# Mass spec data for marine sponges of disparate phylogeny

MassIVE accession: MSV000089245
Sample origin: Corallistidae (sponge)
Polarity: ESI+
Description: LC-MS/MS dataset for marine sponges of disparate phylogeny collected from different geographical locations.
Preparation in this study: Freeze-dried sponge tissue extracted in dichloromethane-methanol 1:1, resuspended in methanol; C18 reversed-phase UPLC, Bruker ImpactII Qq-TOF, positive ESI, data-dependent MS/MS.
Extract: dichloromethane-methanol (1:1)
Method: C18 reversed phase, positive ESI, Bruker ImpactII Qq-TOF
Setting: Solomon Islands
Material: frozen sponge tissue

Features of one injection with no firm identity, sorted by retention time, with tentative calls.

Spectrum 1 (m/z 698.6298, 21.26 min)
| 130.085 | 9 |
| 144.101 | 59 | (C7H14NO2+)
| 162.112 | 76 | (C7H16NO3+)
| 203.138 | 10 |
| 446.383 | 149 | (C25H52NO5+)
| 447.386 | 41 |
| 460.398 | 440 | (C26H54NO5+)
| 461.401 | 126 |
| 462.404 | 19 |
| 474.414 | 253 | (C27H56NO5+)
| 475.418 | 72 |
| 476.421 | 11 |
| 696.612 | 61 |
| 698.629 | 999 | (C42H84NO6+ (precursor))
Assignment: Ion formula probably C42H84NO6+.

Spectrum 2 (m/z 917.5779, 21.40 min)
| 551.264 | 999 | (C33H35N4O4+)
| 552.270 | 547 |
| 553.273 | 141 |
| 579.259 | 62 | (C34H35N4O5+)
| 607.255 | 49 | (C35H35N4O6+)
| 639.280 | 169 | (C36H39N4O7+)
| 640.284 | 66 |
| 830.570 | 57 |
| 831.575 | 32 |
| 917.577 | 511 | (C56H77N4O7+ (precursor))
Assignment: Ion formula probably C56H77N4O7+.
Ranked candidates for C56H76N4O7 [M+H]+: C=Cc1c(C)c2cc3nc(c4c5nc(cc6[nH]c(cc1[nH]2)c(C)c6CC)C(C)=C5C(=O)OC4(OC)C(=O)OC)C(CCC(=O)OCC=C(C)CCCC(C)CCCC(C)CCCC(C)C)C3C (9%); C=Cc1c2[nH]c(c1C)C=C1N=C(C(=C(O)C(=O)OC)C3=NC(=CC4=NC(=C2)C(C)=C4CC)C(C)=C3C(=O)OC)C(CCC(=O)OCC=C(C)CCCC(C)CCCC(C)CCCC(C)C)C1C (6%); not listed (85%)

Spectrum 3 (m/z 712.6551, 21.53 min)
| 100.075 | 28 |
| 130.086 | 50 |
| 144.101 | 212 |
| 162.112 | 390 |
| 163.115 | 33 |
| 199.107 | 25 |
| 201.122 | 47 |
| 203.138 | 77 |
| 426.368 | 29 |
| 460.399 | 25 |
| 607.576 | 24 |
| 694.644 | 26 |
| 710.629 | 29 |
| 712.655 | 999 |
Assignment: Ranked ion formulas (unconfirmed): C42H86N3O5+ (89% of fragment height). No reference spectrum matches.

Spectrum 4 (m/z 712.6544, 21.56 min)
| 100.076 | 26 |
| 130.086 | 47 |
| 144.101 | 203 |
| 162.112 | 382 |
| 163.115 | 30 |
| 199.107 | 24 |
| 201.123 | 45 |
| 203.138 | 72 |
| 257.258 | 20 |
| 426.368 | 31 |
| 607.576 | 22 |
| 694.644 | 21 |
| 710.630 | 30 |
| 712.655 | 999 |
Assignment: Ranked ion formulas (unconfirmed): C42H86N3O5+ (89% of fragment height). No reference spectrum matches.

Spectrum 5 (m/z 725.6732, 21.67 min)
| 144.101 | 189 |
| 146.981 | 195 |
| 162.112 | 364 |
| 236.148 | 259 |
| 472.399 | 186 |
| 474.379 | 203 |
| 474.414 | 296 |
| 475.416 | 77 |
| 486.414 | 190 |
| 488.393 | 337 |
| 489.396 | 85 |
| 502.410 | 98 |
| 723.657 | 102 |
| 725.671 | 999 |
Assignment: No confident formula. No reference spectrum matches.

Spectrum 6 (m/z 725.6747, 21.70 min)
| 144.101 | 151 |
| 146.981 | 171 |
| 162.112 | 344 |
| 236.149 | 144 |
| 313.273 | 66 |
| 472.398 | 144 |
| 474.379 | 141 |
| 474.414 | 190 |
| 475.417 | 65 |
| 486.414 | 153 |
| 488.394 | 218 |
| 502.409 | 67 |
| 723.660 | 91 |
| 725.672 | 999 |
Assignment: No confident formula. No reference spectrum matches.

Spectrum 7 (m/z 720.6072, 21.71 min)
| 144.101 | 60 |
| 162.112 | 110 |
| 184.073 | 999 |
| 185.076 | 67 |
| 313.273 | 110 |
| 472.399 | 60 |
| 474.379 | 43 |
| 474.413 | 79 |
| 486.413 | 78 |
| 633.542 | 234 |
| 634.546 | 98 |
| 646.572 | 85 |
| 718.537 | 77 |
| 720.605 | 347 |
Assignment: Ranked ion formulas (unconfirmed): C44H82NO6+ (89% of fragment height). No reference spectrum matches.

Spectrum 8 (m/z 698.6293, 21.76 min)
| 144.101 | 45 | (C7H14NO2+)
| 162.112 | 52 | (C7H16NO3+)
| 446.384 | 56 | (C25H52NO5+)
| 447.386 | 15 |
| 460.399 | 644 | (C26H54NO5+)
| 461.402 | 193 |
| 462.405 | 33 |
| 474.414 | 233 | (C27H56NO5+)
| 475.418 | 70 |
| 488.430 | 15 |
| 696.612 | 24 |
| 698.629 | 999 | (C42H84NO6+ (precursor))
Assignment: Ion formula probably C42H84NO6+.

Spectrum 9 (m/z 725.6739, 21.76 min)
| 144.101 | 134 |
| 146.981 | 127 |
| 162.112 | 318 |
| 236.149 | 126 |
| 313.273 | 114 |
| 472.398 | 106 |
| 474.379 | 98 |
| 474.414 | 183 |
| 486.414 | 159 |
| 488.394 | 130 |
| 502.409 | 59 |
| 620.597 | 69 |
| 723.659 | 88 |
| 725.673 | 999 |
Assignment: Ranked ion formulas (unconfirmed): C44H89N2O5+ (69% of fragment height). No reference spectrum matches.

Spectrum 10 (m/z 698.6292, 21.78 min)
| 144.101 | 50 | (C7H14NO2+)
| 162.112 | 51 | (C7H16NO3+)
| 446.383 | 50 | (C25H52NO5+)
| 460.399 | 645 | (C26H54NO5+)
| 461.402 | 183 |
| 462.405 | 29 |
| 474.414 | 222 | (C27H56NO5+)
| 475.418 | 62 |
| 488.431 | 14 |
| 696.614 | 24 |
| 698.628 | 999 | (C42H84NO6+ (precursor))
Assignment: Ion formula probably C42H84NO6+.

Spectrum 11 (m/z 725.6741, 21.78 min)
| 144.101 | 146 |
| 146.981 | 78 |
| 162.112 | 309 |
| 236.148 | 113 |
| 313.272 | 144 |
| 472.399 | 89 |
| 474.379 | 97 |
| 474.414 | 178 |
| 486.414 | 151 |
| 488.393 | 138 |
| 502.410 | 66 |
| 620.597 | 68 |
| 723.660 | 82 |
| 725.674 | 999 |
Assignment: No confident formula. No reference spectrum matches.

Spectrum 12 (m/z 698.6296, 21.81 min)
| 144.101 | 46 | (C7H14NO2+)
| 162.111 | 59 | (C7H16NO3+)
| 446.383 | 48 | (C25H52NO5+)
| 447.388 | 14 |
| 460.399 | 668 | (C26H54NO5+)
| 461.402 | 185 |
| 462.405 | 30 |
| 474.414 | 222 | (C27H56NO5+)
| 475.418 | 58 |
| 488.430 | 15 |
| 674.861 | 18 |
| 696.612 | 25 |
| 698.628 | 999 | (C42H84NO6+ (precursor))
Assignment: Ion formula probably C42H84NO6+.

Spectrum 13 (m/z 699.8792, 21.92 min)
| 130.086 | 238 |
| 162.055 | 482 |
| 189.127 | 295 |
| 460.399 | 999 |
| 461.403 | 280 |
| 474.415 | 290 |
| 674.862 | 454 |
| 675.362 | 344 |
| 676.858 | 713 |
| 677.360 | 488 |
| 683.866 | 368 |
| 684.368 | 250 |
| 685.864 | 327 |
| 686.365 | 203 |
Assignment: No confident formula. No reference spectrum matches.

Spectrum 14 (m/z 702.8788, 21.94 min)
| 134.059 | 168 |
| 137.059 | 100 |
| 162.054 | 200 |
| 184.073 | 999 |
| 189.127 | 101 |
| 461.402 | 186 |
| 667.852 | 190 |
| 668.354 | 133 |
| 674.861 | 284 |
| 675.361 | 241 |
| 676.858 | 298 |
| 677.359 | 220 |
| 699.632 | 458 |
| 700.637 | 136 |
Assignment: No confident formula. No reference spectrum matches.

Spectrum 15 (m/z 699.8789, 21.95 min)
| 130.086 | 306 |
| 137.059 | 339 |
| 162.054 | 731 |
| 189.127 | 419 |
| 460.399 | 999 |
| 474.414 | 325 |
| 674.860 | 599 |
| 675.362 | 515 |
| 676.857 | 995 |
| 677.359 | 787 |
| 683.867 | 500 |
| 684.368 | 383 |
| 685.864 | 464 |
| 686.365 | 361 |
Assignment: No confident formula. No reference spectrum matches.

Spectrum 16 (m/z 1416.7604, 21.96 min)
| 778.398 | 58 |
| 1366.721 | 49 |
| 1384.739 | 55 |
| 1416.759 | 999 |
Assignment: Ion formula probably C66H106N13O21+.

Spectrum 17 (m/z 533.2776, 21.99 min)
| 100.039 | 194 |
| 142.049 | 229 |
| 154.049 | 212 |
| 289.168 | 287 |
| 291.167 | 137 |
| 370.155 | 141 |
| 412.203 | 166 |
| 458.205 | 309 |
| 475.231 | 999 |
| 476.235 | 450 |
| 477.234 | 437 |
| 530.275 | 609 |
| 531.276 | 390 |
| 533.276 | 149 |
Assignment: Fragments with one fitting formula: 142.049 C6H8NO3+, 100.039 C4H6NO2+. No confident formula. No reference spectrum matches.

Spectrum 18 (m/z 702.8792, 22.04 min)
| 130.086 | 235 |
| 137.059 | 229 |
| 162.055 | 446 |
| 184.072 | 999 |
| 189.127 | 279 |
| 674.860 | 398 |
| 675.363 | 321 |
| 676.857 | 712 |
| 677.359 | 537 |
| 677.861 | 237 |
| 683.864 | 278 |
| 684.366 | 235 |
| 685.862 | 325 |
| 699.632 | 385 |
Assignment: No confident formula. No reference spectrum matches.

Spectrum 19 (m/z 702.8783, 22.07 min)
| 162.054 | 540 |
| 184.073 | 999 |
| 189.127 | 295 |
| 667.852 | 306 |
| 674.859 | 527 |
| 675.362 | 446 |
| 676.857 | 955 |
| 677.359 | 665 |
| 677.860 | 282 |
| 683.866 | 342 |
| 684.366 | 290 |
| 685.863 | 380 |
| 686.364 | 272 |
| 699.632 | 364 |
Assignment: No confident formula. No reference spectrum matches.

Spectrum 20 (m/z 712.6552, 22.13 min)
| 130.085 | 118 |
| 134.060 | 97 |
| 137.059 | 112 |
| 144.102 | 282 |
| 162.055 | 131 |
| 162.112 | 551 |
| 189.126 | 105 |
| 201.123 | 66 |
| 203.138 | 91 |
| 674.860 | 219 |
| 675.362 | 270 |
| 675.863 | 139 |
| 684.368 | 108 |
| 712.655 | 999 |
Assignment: No confident formula. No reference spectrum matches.

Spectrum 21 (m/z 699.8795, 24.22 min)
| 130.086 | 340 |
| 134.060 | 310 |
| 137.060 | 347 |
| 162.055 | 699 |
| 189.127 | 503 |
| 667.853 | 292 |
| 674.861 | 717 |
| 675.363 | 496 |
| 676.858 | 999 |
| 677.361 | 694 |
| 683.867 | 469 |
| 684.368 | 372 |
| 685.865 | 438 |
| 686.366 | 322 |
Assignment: Mass differences fit CH4O to 667.853. No confident formula. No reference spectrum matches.

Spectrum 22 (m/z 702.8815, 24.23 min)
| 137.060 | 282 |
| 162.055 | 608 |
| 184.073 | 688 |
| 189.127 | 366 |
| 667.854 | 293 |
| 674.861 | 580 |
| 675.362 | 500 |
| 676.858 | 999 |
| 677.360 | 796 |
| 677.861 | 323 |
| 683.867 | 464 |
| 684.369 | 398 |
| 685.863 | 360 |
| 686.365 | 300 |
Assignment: No confident formula. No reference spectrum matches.

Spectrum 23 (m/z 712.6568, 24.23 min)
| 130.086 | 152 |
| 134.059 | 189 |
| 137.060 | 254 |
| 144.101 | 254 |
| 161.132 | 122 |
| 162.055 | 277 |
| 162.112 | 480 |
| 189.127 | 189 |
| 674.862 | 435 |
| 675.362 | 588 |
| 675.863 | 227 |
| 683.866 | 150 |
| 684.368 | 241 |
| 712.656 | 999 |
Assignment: Fragments with one fitting formula: 161.132 C12H17+. No confident formula. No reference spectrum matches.

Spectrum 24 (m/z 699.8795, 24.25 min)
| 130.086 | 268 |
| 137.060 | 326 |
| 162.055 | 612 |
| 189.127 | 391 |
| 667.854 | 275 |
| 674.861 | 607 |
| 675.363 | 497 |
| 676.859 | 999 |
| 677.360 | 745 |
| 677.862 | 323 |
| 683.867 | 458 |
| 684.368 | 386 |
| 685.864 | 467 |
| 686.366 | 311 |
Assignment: Mass differences fit CH4O to 667.854. No confident formula. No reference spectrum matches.

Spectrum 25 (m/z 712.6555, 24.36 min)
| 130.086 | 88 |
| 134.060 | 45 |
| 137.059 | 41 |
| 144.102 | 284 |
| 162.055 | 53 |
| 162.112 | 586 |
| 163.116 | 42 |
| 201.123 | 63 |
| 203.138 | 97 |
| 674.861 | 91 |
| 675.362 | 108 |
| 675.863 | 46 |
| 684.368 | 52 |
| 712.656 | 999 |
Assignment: Ranked ion formulas (unconfirmed): C47H86NO3+ (56% of fragment height). Under C47H86NO3+: fragments: 162.112 C7H16NO3+, 162.055 C9H8NO2+, 144.102 C7H14NO2+, 137.059 C8H9O2+, 134.060 C8H8NO+, 130.086 C6H12NO2+. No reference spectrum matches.

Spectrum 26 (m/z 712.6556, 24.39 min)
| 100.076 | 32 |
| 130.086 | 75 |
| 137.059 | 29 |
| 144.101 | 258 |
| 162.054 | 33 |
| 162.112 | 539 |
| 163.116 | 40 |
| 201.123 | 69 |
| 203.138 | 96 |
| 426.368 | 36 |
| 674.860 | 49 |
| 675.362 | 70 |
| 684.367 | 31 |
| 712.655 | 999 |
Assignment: Ranked ion formulas (unconfirmed): C42H86N3O5+ (78% of fragment height). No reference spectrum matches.

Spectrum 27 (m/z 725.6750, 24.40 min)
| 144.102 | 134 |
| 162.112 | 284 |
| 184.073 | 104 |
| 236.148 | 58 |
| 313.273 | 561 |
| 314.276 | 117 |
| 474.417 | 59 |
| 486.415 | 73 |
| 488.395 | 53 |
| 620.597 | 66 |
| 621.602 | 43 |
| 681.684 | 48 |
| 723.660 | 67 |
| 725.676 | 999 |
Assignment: Ranked ion formulas (unconfirmed): C44H89N2O5+ (86% of fragment height). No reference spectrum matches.

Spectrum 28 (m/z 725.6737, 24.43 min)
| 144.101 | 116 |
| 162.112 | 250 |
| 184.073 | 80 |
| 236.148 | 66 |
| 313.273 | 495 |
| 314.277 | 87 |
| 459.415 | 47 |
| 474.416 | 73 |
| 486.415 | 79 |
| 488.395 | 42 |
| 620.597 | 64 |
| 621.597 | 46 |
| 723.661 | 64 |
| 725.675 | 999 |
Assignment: Ranked ion formulas (unconfirmed): C44H89N2O5+ (89% of fragment height). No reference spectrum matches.

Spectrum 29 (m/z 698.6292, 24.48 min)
| 144.102 | 53 | (C7H14NO2+)
| 162.055 | 42 | (C9H8NO2+)
| 162.112 | 50 | (C7H16NO3+)
| 460.400 | 604 | (C26H54NO5+)
| 461.403 | 176 |
| 474.415 | 178 | (C27H56NO5+)
| 475.418 | 52 |
| 667.855 | 36 |
| 674.862 | 88 |
| 675.363 | 55 |
| 675.864 | 34 |
| 676.859 | 59 |
| 677.361 | 29 |
| 698.630 | 999 | (C42H84NO6+ (precursor))
Assignment: Ion formula probably C42H84NO6+.
